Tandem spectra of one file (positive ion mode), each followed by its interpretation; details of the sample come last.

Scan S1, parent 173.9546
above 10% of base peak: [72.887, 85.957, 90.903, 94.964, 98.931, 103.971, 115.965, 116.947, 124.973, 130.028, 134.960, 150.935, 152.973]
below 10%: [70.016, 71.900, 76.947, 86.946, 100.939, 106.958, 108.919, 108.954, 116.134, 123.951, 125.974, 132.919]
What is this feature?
Likely inorganic or metal-containing ion. Elutes at 1.6 min.

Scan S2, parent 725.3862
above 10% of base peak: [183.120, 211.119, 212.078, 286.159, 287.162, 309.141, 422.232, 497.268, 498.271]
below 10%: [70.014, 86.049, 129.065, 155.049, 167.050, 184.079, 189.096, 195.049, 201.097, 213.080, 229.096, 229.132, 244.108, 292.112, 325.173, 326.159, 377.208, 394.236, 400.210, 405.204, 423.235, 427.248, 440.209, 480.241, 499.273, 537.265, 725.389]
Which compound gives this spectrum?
No confident match or formula. Elutes at 3.0 min.

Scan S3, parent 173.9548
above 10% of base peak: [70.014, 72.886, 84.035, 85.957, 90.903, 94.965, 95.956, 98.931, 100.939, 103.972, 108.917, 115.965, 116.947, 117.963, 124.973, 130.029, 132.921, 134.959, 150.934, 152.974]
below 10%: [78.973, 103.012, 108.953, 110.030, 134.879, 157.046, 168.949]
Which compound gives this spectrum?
Likely inorganic or metal-containing ion. Elutes at 1.5 min.

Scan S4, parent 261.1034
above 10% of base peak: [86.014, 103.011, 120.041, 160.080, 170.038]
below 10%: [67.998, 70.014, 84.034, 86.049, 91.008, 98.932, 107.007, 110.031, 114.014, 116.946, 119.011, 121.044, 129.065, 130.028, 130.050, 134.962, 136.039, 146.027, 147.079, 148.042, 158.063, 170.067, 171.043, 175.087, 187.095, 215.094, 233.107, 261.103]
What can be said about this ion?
Neutral losses: C3H9NO2 to 170.038. Tentative formulas, best first: C9H17N4O3S+ 0.10. Elutes at 2.8 min.

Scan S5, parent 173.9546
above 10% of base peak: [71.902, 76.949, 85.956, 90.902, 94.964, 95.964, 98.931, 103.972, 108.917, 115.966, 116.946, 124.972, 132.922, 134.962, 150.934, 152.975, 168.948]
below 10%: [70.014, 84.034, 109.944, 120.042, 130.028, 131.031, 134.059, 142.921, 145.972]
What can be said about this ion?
Likely inorganic or metal-containing ion. Elutes at 1.4 min.

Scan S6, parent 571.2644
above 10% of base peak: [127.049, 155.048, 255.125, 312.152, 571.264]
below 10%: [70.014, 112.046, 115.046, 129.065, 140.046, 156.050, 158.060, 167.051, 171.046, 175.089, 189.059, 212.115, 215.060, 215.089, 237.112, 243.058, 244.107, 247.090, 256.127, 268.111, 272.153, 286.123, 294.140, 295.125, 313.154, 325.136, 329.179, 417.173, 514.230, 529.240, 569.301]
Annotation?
Tentative formulas, best first: C28H40N2NaO9+ 0.16. Elutes at 2.5 min.

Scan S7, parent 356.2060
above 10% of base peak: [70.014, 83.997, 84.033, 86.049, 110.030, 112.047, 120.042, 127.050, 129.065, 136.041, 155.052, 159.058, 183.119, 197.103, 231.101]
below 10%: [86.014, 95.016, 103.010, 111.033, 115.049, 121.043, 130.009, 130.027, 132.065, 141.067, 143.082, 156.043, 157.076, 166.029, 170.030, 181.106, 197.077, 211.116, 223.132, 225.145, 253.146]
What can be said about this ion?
Fragments with one fitting formula: 132.065 C5H10NO3+. Elutes at 3.3 min.

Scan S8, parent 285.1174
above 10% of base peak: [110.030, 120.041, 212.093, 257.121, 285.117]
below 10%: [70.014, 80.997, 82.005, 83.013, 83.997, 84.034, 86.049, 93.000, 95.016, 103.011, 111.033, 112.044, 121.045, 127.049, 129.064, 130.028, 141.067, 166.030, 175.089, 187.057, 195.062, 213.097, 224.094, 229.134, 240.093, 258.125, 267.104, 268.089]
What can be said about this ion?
Neutral losses: CO to 257.121. Fragments with one fitting formula: 83.013 C4H3O2+. Elutes at 2.0 min.

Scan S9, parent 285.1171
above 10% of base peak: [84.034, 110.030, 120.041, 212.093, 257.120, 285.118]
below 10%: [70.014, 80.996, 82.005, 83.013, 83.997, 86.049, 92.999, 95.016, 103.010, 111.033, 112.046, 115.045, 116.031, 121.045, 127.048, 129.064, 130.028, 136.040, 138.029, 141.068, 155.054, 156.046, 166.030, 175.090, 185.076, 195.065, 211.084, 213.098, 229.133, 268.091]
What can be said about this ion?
Neutral losses: CO to 257.120. Fragments with one fitting formula: 83.013 C4H3O2+. Elutes at 2.0 min.

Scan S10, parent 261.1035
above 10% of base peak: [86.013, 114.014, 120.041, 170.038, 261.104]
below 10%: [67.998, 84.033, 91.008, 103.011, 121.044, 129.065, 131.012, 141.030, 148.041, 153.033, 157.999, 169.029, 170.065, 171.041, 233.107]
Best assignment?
Neutral losses: C3H9NO2 to 170.038. Tentative formulas, best first: C9H17N4O3S+ 0.10. Elutes at 2.8 min.

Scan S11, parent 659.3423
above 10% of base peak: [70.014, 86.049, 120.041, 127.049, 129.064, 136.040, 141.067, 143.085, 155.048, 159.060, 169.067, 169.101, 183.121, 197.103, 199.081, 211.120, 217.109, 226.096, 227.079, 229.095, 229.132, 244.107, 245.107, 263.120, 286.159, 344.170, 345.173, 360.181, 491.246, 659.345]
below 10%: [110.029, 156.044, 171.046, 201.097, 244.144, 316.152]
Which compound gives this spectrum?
Fragments with one fitting formula: 169.101 C13H13+. Elutes at 3.2 min.

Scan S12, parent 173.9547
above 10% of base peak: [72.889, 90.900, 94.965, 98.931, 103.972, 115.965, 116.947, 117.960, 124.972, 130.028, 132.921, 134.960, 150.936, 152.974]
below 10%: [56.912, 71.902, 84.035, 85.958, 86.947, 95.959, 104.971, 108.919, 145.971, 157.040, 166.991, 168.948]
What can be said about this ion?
Likely inorganic or metal-containing ion. Elutes at 1.4 min.

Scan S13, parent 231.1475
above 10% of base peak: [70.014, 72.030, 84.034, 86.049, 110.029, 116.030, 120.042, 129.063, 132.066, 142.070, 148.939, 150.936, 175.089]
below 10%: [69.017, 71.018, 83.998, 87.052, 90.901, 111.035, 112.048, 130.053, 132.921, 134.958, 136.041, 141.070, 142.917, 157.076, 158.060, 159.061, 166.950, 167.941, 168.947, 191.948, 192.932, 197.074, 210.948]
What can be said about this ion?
Fragments with one fitting formula: 141.070 C11H9+, 132.066 C5H10NO3+. Elutes at 1.2 min.

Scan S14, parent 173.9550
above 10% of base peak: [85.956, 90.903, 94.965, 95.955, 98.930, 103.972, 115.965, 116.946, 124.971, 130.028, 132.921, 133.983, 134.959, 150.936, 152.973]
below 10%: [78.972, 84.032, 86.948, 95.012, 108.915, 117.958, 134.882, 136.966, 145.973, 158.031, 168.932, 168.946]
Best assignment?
Likely inorganic or metal-containing ion. Elutes at 1.6 min.

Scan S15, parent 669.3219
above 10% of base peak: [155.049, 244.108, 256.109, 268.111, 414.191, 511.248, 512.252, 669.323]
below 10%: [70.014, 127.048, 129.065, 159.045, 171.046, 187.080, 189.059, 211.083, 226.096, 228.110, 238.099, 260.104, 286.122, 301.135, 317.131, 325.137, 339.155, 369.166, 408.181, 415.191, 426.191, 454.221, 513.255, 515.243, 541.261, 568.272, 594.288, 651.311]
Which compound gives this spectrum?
Not annotated. Elutes at 2.3 min.

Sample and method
MS platform: impact HD
Study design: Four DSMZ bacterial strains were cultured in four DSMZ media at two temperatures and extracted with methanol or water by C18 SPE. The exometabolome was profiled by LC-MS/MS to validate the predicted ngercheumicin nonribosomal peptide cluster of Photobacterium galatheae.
Setting: growth temperature 28 C
Medium: DSMZ medium 1
Run type: medium control
Extract: methanol
Project: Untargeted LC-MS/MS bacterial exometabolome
